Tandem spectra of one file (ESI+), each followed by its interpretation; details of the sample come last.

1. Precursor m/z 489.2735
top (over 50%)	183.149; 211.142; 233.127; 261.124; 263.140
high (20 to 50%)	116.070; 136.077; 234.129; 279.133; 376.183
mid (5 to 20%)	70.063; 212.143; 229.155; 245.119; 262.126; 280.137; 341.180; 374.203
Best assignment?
[M+H]+ of C25H36N4O6; a weak lead is CC(C)CC(N)C(=O)N1CCCC1C(=O)NC(Cc1ccc(O)cc1)C(=O)N1CCCC1C(=O)O or something close to it. Retention time: 148 s.
Assigned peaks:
- m/z 116.070 C5H10NO2+
- m/z 136.077 C8H10NO+
- m/z 183.149 C10H19N2O+
- m/z 212.143 C15H18N+
- m/z 229.155 C11H21N2O3+
- m/z 245.119 C15H17O3+
- m/z 261.124 C14H17N2O3+
- m/z 279.133 C14H19N2O4+
- m/z 374.203 C20H28N3O4+
- m/z 376.183 C19H26N3O5+
Possible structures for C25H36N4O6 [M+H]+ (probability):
- CC(C)CC(N)C(=O)N1CCCC1C(=O)NC(Cc1ccc(O)cc1)C(=O)N1CCCC1C(=O)O: 0.34
- CCC(C)C(N)C(=O)N1CCCC1C(=O)NC(Cc1ccc(O)cc1)C(=O)N1CCCC1C(=O)O (in silico): 0.06
- not listed: 0.60

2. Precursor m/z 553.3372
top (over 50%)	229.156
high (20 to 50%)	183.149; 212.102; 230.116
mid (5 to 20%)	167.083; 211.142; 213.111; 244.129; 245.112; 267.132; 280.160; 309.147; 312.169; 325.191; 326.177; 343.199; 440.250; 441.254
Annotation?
C26H45N6O7+; most likely C26H44N6O7 as [M+H]+. No structure assigned. Retention time: 146 s.
Assigned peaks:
- m/z 167.083 C8H11N2O2+
- m/z 183.149 C10H19N2O+
- m/z 212.102 C9H14N3O3+
- m/z 230.116 C14H16NO2+
- m/z 244.129 C10H18N3O4+
- m/z 280.160 C9H22N5O5+
- m/z 309.147 C15H21N2O5+
- m/z 312.169 C13H22N5O4+
- m/z 441.254 C24H33N4O4+

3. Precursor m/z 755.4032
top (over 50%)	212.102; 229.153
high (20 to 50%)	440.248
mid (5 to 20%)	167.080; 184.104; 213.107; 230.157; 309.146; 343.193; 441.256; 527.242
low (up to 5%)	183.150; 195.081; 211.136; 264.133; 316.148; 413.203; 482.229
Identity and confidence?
C33H55N8O12+; most likely C33H54N8O12 as [M+H]+. No structure assigned. Retention time: 154 s.
Assigned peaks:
- m/z 183.150 C10H19N2O+
- m/z 212.102 C9H14N3O3+

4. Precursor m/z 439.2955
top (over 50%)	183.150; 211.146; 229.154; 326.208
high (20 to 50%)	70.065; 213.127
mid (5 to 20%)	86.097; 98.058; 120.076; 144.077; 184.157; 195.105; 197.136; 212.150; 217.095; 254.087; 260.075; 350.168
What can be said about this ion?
C22H39N4O5+; most likely C22H38N4O5 as [M+H]+. No structure assigned. This scan alone may not settle the call. Retention time: 144 s.
Assigned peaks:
- m/z 70.065 C4H8N+
- m/z 86.097 C5H12N+
- m/z 120.076 C3H10N3O2+
- m/z 144.077 C5H10N3O2+
- m/z 183.150 C10H19N2O+
- m/z 213.127 C15H17O+
- m/z 229.154 C11H21N2O3+
Possible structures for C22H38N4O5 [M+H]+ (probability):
- CCC(C)C(N)C(=O)N1CCCC1C(=O)NC(CC(C)C)C(=O)N1CCCC1C(=O)O (in silico): 0.06
- CC(C)CC(N)C(=O)N1CCCC1C(=O)NC(CC(C)C)C(=O)N1CCCC1C(=O)O (in silico): 0.05
- CCC(C)C(NC(=O)C1CCCN1C(=O)C(N)CC(C)C)C(=O)N1CCCC1C(=O)O (in silico): 0.03
- not listed: 0.86

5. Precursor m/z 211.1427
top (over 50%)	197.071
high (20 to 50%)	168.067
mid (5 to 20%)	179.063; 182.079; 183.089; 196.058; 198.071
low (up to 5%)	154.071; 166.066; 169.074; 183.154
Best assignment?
Best ion formula, uncertain: C11H19N2O2+. This scan alone may not settle the call. Some main peaks are unassigned, so the spectrum may be mixed. Retention time: 138 s.

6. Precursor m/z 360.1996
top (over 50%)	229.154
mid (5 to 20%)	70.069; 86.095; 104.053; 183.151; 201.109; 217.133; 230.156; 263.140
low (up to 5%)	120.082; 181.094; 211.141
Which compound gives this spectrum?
C16H30N3O4S+; most likely C16H29N3O4S as [M+H]+. No structure assigned. Retention time: 139 s.
Assigned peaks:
- m/z 86.095 C5H12N+
- m/z 104.053 C4H10NS+
- m/z 183.151 C10H19N2O+
- m/z 217.133 C13H17N2O+
- m/z 229.154 C11H21N2O3+
Possible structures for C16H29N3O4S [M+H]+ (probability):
- Met-Pro-Ile, CCC(C)C(NC(=O)C1CCCN1C(=O)C(N)CCSC)C(=O)O: 0.26
- Met-Pro-Leu, CSCCC(N)C(=O)N1CCCC1C(=O)NC(CC(C)C)C(=O)O: 0.21
- not listed: 0.53

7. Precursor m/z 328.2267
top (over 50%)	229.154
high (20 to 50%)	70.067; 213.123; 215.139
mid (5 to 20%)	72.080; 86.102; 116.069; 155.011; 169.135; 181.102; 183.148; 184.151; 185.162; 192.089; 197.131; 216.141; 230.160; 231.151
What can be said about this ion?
C16H30N3O4+; most likely C16H29N3O4 as [M+H]+. No structure assigned. This scan alone may not settle the call. Retention time: 131 s.
Assigned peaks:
- m/z 72.080 C4H10N+
- m/z 116.069 C5H10NO2+
- m/z 169.135 C9H17N2O+
- m/z 181.102 C14H13+
- m/z 183.148 C10H19N2O+
- m/z 213.123 C10H17N2O3+
- m/z 215.139 C10H19N2O3+
- m/z 229.154 C11H21N2O3+
- m/z 231.151 C14H19N2O+
Possible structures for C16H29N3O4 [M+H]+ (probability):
- Diprotin B, CC(C)CC(NC(=O)C1CCCN1C(=O)C(N)C(C)C)C(=O)O: 0.15
- CCC(C)C(NC(=O)C1CCCN1C(=O)C(N)C(C)C)C(=O)O: 0.09
- Ile-Pro-Val, CCC(C)C(N)C(=O)N1CCCC1C(=O)NC(C(=O)O)C(C)C: 0.06
- not listed: 0.70

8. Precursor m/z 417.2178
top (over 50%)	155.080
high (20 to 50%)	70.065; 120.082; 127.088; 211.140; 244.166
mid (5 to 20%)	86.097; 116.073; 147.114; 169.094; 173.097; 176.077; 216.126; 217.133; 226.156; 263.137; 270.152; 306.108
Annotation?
C21H29N4O5+; most likely C21H28N4O5 as [M+H]+. No structure assigned. This scan alone may not settle the call. Retention time: 144 s.
Assigned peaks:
- m/z 70.065 C4H8N+
- m/z 86.097 C5H12N+
- m/z 120.082 C8H10N+
- m/z 127.088 C6H11N2O+
- m/z 147.114 C6H15N2O2+
- m/z 155.080 C7H11N2O2+
- m/z 173.097 C12H13O+
- m/z 211.140 C6H19N4O4+
- m/z 217.133 C13H17N2O+
- m/z 226.156 C11H20N3O2+
- m/z 244.166 C11H22N3O3+
- m/z 306.108 C14H16N3O5+
Possible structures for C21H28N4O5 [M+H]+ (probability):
- NC(Cc1ccccc1)C(=O)N1CCCC1C(=O)NCC(=O)N1CCCC1C(=O)O: 0.08
- O=C(CNC(=O)C1CCCN1)NC(Cc1ccccc1)C(=O)N1CCCC1C(=O)O (in silico): 0.04
- NCC(=O)N1CCCC1C(=O)NC(Cc1ccccc1)C(=O)N1CCCC1C(=O)O (in silico): 0.03
- not listed: 0.85

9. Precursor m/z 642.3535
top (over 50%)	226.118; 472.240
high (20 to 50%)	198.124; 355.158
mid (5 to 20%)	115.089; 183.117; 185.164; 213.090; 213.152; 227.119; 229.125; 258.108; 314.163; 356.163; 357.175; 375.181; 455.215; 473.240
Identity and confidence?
Best ion formula, uncertain: C28H48N7O10+. This scan alone may not settle the call. Retention time: 145 s.
Assigned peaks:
- m/z 183.117 C14H15+
- m/z 185.164 C10H21N2O+
- m/z 198.124 C9H16N3O2+
- m/z 226.118 C10H16N3O3+

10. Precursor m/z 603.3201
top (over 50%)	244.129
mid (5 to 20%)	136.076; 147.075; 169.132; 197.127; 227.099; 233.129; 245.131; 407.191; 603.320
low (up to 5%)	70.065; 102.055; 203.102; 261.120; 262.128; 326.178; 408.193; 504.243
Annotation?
Likely CC(C)C(N)C(=O)N1CCCC1C(=O)NC(Cc1ccc(O)cc1)C(=O)N1CCCC1C(=O)NC(CCC(N)=O)C(=O)O or a close isomer (C29H42N6O8, [M+H]+). Retention time: 127 s.
Assigned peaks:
- m/z 136.076 C8H10NO+
- m/z 147.075 C5H11N2O3+
- m/z 227.099 C5H15N4O6+
- m/z 233.129 C13H17N2O2+
- m/z 244.129 C10H18N3O4+
- m/z 603.320 C29H43N6O8+ precursor
Possible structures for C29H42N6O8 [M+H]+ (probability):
- CC(C)C(N)C(=O)N1CCCC1C(=O)NC(Cc1ccc(O)cc1)C(=O)N1CCCC1C(=O)NC(CCC(N)=O)C(=O)O: 0.76
- not listed: 0.24

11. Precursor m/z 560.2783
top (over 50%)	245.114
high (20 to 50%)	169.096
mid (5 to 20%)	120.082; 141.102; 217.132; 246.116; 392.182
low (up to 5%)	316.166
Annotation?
Likely CC(N)C(=O)N1CCCC1C(=O)NC(Cc1ccccc1)C(=O)N1CCCC1C(=O)NC(CCC(=O)O)C(=O)O or a close isomer (C27H37N5O8, [M+H]+). Class: Polypeptides. Retention time: 142 s.
Assigned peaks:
- m/z 120.082 C8H10N+
- m/z 141.102 C7H13N2O+
- m/z 169.096 C8H13N2O2+
- m/z 217.132 C13H17N2O+
- m/z 245.114 C10H17N2O5+
Possible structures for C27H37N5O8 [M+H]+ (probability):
- CC(N)C(=O)N1CCCC1C(=O)NC(Cc1ccccc1)C(=O)N1CCCC1C(=O)NC(CCC(=O)O)C(=O)O: 0.78
- not listed: 0.22

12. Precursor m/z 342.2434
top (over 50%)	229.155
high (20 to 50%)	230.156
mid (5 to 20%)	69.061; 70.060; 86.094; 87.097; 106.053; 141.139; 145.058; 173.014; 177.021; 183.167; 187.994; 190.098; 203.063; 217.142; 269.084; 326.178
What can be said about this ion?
[M+H]+ of C17H31N3O4; a weak lead is diprotin A, CCC(C)C(N)C(=O)N1CCCC1C(=O)NC(C(=O)O)C(C)CC or something close to it. This scan alone may not settle the call. Retention time: 146 s.
Assigned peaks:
- m/z 141.139 C8H17N2+
- m/z 229.155 C11H21N2O3+
Possible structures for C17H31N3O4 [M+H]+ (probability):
- diprotin A, CCC(C)C(N)C(=O)N1CCCC1C(=O)NC(C(=O)O)C(C)CC: 0.21
- Ile-Pro-Leu, CCC(C)C(N)C(=O)N1CCCC1C(=O)NC(CC(C)C)C(=O)O: 0.03
- not listed: 0.76

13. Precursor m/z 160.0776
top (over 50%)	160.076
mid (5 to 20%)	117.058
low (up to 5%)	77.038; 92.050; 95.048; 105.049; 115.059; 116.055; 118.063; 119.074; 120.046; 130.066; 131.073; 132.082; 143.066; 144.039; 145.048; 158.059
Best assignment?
[M+H]+ of C10H9NO; a weak lead is Hydroxymethylquinoline, Cc1cc(O)c2ccccc2n1 or something close to it. Retention time: 129 s.
Assigned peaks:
- m/z 77.038 C6H5+
- m/z 92.050 C6H6N+
- m/z 95.048 C6H7O+
- m/z 120.046 C7H6NO+
- m/z 130.066 C9H8N+
- m/z 132.082 C9H10N+
- m/z 160.076 C10H10NO+ precursor
Possible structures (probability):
- Hydroxymethylquinoline, Cc1cc(O)c2ccccc2n1 as [M+H]+: 0.48
- Echinopsine, C[n+]1ccc(O)c2ccccc21 as [M+H]+: 0.06
- 1-methyl-2-quinolinone, C[n+]1c(O)ccc2ccccc21 as [M+H]+: 0.05
- not listed: 0.41

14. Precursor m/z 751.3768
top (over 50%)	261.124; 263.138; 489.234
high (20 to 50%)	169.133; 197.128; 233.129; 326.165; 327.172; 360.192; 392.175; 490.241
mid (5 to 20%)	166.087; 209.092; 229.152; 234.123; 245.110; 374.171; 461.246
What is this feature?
Best ion formula, uncertain: C38H51N6O10+. This scan alone may not settle the call. Retention time: 169 s.
Assigned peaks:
- m/z 166.087 C9H12NO2+
- m/z 169.133 C9H17N2O+
- m/z 197.128 C10H17N2O2+
- m/z 209.092 C10H13N2O3+
- m/z 233.129 C13H17N2O2+
- m/z 234.123 C12H16N3O2+
- m/z 261.124 C14H17N2O3+
- m/z 263.138 C14H19N2O3+
Possible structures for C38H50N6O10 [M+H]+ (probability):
- CC(C)C(NC(=O)C1CCCN1C(=O)C(N)Cc1ccc(O)cc1)C(=O)NC(CCC(=O)O)C(=O)N1CCCC1C(=O)NC(Cc1ccccc1)C(=O)O: 0.49
- not listed: 0.51

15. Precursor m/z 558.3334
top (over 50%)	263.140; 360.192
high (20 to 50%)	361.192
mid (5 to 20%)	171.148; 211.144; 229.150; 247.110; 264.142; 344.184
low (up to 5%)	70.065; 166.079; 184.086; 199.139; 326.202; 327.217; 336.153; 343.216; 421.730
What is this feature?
Likely CC(C)C(N)C(=O)NC(C(=O)N1CCCC1C(=O)N1CCCC1C(=O)NC(Cc1ccccc1)C(=O)O)C(C)C or a close isomer (C29H43N5O6, [M+H]+). Class: Polypeptides. Retention time: 161 s.
Assigned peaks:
- m/z 171.148 C9H19N2O+
- m/z 211.144 C11H19N2O2+
- m/z 263.140 C14H19N2O3+
- m/z 326.202 C11H28N5O6+
- m/z 336.153 C16H22N3O5+
- m/z 360.192 C19H26N3O4+
Possible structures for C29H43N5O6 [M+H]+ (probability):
- CC(C)C(N)C(=O)NC(C(=O)N1CCCC1C(=O)N1CCCC1C(=O)NC(Cc1ccccc1)C(=O)O)C(C)C: 0.74
- not listed: 0.26

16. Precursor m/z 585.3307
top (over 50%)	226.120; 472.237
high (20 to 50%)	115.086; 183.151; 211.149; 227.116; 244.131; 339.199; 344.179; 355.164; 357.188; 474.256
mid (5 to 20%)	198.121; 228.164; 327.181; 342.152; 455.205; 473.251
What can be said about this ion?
C26H45N6O9+; most likely C26H44N6O9 as [M+H]+. No structure assigned. This scan alone may not settle the call. Retention time: 137 s.
Assigned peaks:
- m/z 115.086 C5H11N2O+
- m/z 183.151 C10H19N2O+
- m/z 211.149 C16H19+
- m/z 226.120 C10H16N3O3+
- m/z 355.164 C15H23N4O6+
- m/z 455.205 C21H31N2O9+
- m/z 472.237 C20H34N5O8+
Possible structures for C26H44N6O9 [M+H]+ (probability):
- CCC(C)C(N)C(=O)N1CCCC1C(=O)NC(CCC(N)=O)C(=O)NC(CCC(=O)O)C(=O)NC(C(=O)O)C(C)C (in silico): 0.06
- CC(C)CC(N)C(=O)N1CCCC1C(=O)NC(CCC(N)=O)C(=O)NC(CCC(=O)O)C(=O)NC(C(=O)O)C(C)C (in silico): 0.04
- not listed: 0.90

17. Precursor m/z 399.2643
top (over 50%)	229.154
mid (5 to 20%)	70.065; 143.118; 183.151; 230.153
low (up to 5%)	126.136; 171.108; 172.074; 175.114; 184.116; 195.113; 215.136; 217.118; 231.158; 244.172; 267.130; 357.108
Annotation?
Best ion formula, uncertain: C19H35N4O5+. Retention time: 140 s.
Assigned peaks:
- m/z 70.065 C4H8N+
- m/z 143.118 C7H15N2O+
- m/z 183.151 C10H19N2O+
- m/z 217.118 C9H17N2O4+
- m/z 229.154 C11H21N2O3+
- m/z 230.153 C10H20N3O3+
Possible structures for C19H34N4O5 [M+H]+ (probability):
- CCC(C)C(NC(=O)C1CCCN1C(=O)C(NC(=O)C(C)N)C(C)C)C(=O)O: 0.19
- not listed: 0.81

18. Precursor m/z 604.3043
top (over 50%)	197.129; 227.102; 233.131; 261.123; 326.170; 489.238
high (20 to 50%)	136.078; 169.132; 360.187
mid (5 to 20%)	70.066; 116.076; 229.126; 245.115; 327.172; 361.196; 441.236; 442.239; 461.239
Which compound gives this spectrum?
Likely beta-casochemotide-1, CC(C)C(NC(=O)C1CCCN1C(=O)C(N)Cc1ccc(O)cc1)C(=O)NC(CCC(=O)O)C(=O)N1CCCC1C(=O)O or a close isomer (C29H41N5O9, [M+H]+). Retention time: 138 s.
Assigned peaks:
- m/z 70.066 C4H8N+
- m/z 197.129 C10H17N2O2+
- m/z 227.102 C10H15N2O4+
- m/z 261.123 C14H17N2O3+
- m/z 360.187 C14H26N5O6+
- m/z 442.239 C22H36NO8+
- m/z 489.238 C24H33N4O7+
Possible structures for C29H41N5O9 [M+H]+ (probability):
- beta-casochemotide-1, CC(C)C(NC(=O)C1CCCN1C(=O)C(N)Cc1ccc(O)cc1)C(=O)NC(CCC(=O)O)C(=O)N1CCCC1C(=O)O: 0.72
- not listed: 0.28

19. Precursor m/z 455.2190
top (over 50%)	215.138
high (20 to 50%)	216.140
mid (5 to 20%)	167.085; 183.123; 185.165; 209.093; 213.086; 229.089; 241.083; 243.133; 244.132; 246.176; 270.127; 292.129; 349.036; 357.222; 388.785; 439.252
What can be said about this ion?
C20H31N4O8+; most likely C20H30N4O8 as [M+H]+. No structure assigned. This scan alone may not settle the call. Retention time: 131 s.
Assigned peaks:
- m/z 167.085 C13H11+
- m/z 183.123 C8H15N4O+
- m/z 185.165 C10H21N2O+
- m/z 209.093 C10H13N2O3+
- m/z 213.086 C9H13N2O4+
- m/z 215.138 C10H19N2O3+
- m/z 243.133 C11H19N2O4+
- m/z 270.127 C8H20N3O7+
- m/z 292.129 C14H18N3O4+
Possible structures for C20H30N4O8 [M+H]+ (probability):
- CC(C)C(NC(=O)C1CCCN1C(=O)C(CCC(=O)O)NC(=O)C1CCC(=O)N1)C(=O)O (in silico): 0.11
- not listed: 0.89

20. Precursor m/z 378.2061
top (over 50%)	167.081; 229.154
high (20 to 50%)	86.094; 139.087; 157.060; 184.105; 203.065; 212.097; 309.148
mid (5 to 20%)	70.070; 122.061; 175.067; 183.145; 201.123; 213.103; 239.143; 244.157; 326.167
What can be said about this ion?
Best ion formula, uncertain: C19H28N3O5+. This scan alone may not settle the call. Retention time: 156 s.
Assigned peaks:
- m/z 122.061 C7H8NO+
- m/z 139.087 C7H11N2O+
- m/z 157.060 C6H9N2O3+
- m/z 167.081 C8H11N2O2+
- m/z 201.123 C9H17N2O3+
- m/z 203.065 C7H11N2O5+
- m/z 229.154 C11H21N2O3+
- m/z 239.143 C17H19O+

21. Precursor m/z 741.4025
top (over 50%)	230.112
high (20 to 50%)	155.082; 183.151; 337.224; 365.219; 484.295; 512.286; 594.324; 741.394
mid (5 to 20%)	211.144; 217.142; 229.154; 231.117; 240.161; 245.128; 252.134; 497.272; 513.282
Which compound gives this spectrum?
[M+H]+ of C36H52N8O9; a weak lead is CCC(C)C(NC(=O)C1CCCN1C(=O)CNC(=O)C1CCCN1C(=O)C(N)Cc1ccccc1)C(=O)N1CCCC1C(=O)NC(CC(N)=O)C(=O)O or something close to it. Retention time: 158 s.
Assigned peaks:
- m/z 155.082 C7H11N2O2+
- m/z 183.151 C10H19N2O+
- m/z 211.144 C11H19N2O2+
- m/z 240.161 C13H22NO3+
- m/z 252.134 C12H18N3O3+
- m/z 741.394 C36H53N8O9+ precursor
Possible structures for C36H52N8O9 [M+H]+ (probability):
- CCC(C)C(NC(=O)C1CCCN1C(=O)CNC(=O)C1CCCN1C(=O)C(N)Cc1ccccc1)C(=O)N1CCCC1C(=O)NC(CC(N)=O)C(=O)O: 0.61
- CC(C)CC(NC(=O)C1CCCN1C(=O)CNC(=O)C1CCCN1C(=O)C(N)Cc1ccccc1)C(=O)N1CCCC1C(=O)NC(CC(N)=O)C(=O)O (in silico): 0.03
- not listed: 0.36

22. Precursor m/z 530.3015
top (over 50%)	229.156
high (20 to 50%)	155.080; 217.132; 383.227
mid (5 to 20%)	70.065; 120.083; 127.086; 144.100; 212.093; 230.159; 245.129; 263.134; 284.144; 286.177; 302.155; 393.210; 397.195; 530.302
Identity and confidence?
[M+H]+ of C27H39N5O6; a weak lead is CCC(C)C(NC(=O)C1CCCN1C(=O)CNC(=O)C1CCCN1C(=O)C(N)Cc1ccccc1)C(=O)O or something close to it. Retention time: 156 s.
Assigned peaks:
- m/z 70.065 C4H8N+
- m/z 127.086 C6H11N2O+
- m/z 229.156 C11H21N2O3+
- m/z 245.129 C14H17N2O2+
- m/z 263.134 C9H19N4O5+
- m/z 284.144 C21H18N+
- m/z 286.177 C13H24N3O4+
- m/z 530.302 C27H40N5O6+ precursor
Possible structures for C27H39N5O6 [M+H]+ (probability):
- CCC(C)C(NC(=O)C1CCCN1C(=O)CNC(=O)C1CCCN1C(=O)C(N)Cc1ccccc1)C(=O)O: 0.36
- CC(C)CC(NC(=O)C1CCCN1C(=O)CNC(=O)C1CCCN1C(=O)C(N)Cc1ccccc1)C(=O)O (in silico): 0.08
- CCC(C)C(NC(=O)C1CCCN1C(=O)C(Cc1ccccc1)NC(=O)C1CCCN1C(=O)CN)C(=O)O: 0.04
- not listed: 0.52

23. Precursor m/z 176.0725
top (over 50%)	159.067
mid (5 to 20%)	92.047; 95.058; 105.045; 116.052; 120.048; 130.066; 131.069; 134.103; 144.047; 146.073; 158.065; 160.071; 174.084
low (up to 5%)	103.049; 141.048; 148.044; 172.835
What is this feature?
C10H10NO2+; most likely C10H9NO2 as [M+H]+. No structure assigned. This scan alone may not settle the call. Retention time: 142 s.
Assigned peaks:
- m/z 130.066 C9H8N+
Possible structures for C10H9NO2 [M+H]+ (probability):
- 6-Methoxyquinoline N-oxide, COc1ccc2c(ccc[n+]2[O-])c1: 0.08
- 2-hydroxy-3-methylisoquinolin-1-one, Cc1cc2ccccc2c(=O)n1O: 0.03
- not listed: 0.89

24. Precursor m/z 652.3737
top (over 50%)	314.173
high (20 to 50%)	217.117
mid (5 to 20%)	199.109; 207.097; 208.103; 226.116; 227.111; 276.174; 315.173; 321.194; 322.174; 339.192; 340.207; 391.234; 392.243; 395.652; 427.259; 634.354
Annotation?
C30H50N7O9+; most likely C30H49N7O9 as [M+H]+. No structure assigned. This scan alone may not settle the call. Retention time: 133 s.
Assigned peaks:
- m/z 199.109 C9H15N2O3+
- m/z 208.103 C5H14N5O4+
- m/z 634.354 C30H48N7O8+
Possible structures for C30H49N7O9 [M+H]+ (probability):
- CC(C)CC(NC(=O)C1CCCN1C(=O)C(N)CCC(N)=O)C(=O)N1CCCC1C(=O)N1CCCC1C(=O)NC(C(=O)O)C(C)O (in silico): 0.11
- not listed: 0.89

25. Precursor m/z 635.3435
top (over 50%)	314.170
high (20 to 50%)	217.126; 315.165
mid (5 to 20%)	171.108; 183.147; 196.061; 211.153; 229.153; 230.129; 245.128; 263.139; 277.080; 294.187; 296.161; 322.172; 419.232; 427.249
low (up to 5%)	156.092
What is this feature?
Best ion formula, uncertain: C30H47N6O9+. This scan alone may not settle the call. Retention time: 148 s.
Assigned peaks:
- m/z 229.153 C11H21N2O3+
- m/z 230.129 C13H16N3O+
- m/z 245.128 C14H17N2O2+
- m/z 263.139 C14H19N2O3+
- m/z 294.187 C20H24NO+
- m/z 322.172 C11H24N5O6+

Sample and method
Species: Pseudomonas aeruginosa
Instrument: microTOF LC
Preparation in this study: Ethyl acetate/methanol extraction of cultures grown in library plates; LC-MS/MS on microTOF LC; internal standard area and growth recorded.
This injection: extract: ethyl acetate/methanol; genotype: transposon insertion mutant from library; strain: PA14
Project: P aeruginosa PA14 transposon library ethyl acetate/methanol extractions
Keywords: proteomics
